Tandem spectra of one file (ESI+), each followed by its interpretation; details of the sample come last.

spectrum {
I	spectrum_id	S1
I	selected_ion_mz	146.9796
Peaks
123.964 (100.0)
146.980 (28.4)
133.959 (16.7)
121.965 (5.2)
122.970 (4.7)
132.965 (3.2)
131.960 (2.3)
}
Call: Reads as inorganic or metal-containing ion. Estimated probability 0.80. RT = 10.4 min

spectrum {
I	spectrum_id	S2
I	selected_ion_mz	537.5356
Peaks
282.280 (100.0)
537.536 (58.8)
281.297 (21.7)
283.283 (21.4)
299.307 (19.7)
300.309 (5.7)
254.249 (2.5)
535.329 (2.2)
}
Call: Likely formula C34H68N2O2 ([M+H]+, ion C34H69N2O2+). A better scan would help confirm this. Estimated probability 0.93. RT = 10.5 min.
Peaks: 537.536 = C34H69N2O2+ (precursor) | 299.307 = C18H39N2O+ | 282.280 = C18H36NO+
Chance of each structure for C34H68N2O2 [M+H]+: N-[2-(hexadecanoylamino)ethyl]hexadecanamide, CCCCCCCCCCCCCCCC(=O)NCCNC(=O)CCCCCCCCCCCCCCC, p=0.45 | other, p=0.55

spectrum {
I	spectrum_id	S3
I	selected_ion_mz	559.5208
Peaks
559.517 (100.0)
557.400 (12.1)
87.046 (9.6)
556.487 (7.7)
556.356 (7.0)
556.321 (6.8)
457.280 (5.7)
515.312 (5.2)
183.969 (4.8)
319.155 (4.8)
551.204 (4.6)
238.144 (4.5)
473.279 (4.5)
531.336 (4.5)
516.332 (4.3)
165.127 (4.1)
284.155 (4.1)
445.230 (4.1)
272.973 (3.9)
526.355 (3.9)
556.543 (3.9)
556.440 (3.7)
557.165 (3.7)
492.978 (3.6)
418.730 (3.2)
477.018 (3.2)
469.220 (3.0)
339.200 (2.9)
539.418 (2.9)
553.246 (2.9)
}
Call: Tentative composition C34H68N2NaO2+. Another ion of the same compound would help confirm this. RT = 10.4 min

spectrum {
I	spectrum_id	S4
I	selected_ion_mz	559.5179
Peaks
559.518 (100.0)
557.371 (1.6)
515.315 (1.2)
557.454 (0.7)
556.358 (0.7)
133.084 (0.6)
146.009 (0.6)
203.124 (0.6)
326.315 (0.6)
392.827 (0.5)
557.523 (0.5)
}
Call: Tentative composition C34H68N2NaO2+. Another ion of the same compound would help confirm this. RT = 10.5 min

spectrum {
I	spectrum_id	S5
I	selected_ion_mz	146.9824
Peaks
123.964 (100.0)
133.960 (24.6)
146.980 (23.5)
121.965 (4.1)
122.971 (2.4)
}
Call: Reads as inorganic or metal-containing ion. Estimated probability 0.80. RT = 10.5 min

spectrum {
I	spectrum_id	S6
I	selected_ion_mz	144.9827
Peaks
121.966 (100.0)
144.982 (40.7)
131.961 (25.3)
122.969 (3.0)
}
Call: Reads as inorganic or metal-containing ion. Estimated probability 0.80. RT = 10.4 min

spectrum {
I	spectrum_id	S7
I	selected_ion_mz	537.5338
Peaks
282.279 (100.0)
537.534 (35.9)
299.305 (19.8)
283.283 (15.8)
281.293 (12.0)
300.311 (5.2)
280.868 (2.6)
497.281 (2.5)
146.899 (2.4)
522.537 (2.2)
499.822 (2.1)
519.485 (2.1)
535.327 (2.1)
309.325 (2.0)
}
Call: Tentatively N-[2-(hexadecanoylamino)ethyl]hexadecanamide, CCCCCCCCCCCCCCCC(=O)NCCNC(=O)CCCCCCCCCCCCCCC or a related isomer (C34H68N2O2, [M+H]+). Estimated probability 0.66. RT = 10.5 min.
Peaks: 537.534 = C34H69N2O2+ (precursor) | 299.305 = C18H39N2O+ | 282.279 = C18H36NO+ | 281.293 = C18H37N2+
Chance of each structure for C34H68N2O2 [M+H]+: N-[2-(hexadecanoylamino)ethyl]hexadecanamide, CCCCCCCCCCCCCCCC(=O)NCCNC(=O)CCCCCCCCCCCCCCC, p=0.66 | other, p=0.34

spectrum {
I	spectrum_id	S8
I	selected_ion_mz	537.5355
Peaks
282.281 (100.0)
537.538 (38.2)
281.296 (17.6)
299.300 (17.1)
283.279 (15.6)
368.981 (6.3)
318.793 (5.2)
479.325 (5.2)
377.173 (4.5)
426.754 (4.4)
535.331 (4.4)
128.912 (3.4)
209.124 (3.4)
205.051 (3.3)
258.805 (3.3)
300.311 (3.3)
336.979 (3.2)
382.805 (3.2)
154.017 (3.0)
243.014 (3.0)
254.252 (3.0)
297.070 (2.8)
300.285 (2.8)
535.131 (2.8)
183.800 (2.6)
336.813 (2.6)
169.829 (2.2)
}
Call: The ion is C34H69N2O2+. A better scan would help confirm this. RT = 10.4 min

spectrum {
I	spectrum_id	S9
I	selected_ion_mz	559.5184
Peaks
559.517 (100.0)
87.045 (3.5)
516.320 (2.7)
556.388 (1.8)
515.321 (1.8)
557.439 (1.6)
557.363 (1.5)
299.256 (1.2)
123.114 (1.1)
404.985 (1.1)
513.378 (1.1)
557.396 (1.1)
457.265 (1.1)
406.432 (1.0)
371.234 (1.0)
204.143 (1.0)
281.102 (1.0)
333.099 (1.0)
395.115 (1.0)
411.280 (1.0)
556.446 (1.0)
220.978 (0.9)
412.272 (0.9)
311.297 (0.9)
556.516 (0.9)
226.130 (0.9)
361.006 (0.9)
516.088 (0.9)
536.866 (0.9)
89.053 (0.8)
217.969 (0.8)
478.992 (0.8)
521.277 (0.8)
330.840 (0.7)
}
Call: The ion is C34H68N2NaO2+. Another ion of the same compound would help confirm this. RT = 10.4 min

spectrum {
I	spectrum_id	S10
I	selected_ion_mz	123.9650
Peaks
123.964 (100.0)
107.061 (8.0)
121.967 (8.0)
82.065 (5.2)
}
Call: Reads as inorganic or metal-containing ion. A better scan would help confirm this. Estimated probability 0.76. RT = 10.4 min

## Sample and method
Species: Homo sapiens
MS platform: maXis impact HD
Preparation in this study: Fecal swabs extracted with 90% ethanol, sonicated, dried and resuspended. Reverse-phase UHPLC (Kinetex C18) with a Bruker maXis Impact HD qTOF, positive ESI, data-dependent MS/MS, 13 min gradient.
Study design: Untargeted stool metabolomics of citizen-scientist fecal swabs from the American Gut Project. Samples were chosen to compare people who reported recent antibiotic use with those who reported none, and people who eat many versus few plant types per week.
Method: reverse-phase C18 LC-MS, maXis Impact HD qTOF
Extract: 90% ethanol-water
Material: stool (fecal swab)
Dataset: American Gut Phase 1 - Metabolomics
